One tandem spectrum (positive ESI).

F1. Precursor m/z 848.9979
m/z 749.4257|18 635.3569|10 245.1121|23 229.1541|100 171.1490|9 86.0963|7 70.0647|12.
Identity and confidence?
Small ions: 171.1490 C9H19N2O+, 86.0963 C5H12N+, 70.0647 C4H8N+. Formula: undetermined. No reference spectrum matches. Elutes at 465 s.

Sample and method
Acquired on: impact II
Medium: LB
Treatment: untreated control
Run type: medium control
Time: 48 h
Extract: solid-phase extraction
Dataset: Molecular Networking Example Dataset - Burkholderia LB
